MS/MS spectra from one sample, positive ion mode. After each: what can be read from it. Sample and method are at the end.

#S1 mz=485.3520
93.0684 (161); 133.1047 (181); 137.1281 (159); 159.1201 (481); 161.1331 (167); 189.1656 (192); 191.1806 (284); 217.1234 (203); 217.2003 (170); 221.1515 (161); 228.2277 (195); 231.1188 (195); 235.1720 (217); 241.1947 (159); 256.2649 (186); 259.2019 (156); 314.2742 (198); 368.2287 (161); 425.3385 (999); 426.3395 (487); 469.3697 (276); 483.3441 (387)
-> Losses from the precursor: C2H4O2 to 425.3385. By mass alone: 161.1331 C12H17+. Retention 452 s.

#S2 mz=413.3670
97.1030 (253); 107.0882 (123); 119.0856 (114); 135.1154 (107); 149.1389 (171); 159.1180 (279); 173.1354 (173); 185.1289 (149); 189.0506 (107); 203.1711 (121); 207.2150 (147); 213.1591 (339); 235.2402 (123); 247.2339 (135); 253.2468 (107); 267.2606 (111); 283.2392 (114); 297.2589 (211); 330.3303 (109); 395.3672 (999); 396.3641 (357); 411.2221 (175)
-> By mass alone: 159.1180 C12H15+, 149.1389 C5H17N4O+, 97.1030 C7H13+. Retention 469 s.

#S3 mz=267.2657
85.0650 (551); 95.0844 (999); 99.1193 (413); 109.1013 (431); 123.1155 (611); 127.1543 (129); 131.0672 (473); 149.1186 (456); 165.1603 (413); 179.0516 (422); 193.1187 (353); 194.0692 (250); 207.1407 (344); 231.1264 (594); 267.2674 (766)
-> Best ion formula, uncertain: C18H35O+. Retention 484 s.

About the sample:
Species: Mus musculus
MS platform: maXis
Preparation in this study: Mouse samples and SA113 culture extracts (EtOAc/CHCl3 or MeOH) analysed by LC-MS on a maXis qTOF instrument.
Group: G3
Title: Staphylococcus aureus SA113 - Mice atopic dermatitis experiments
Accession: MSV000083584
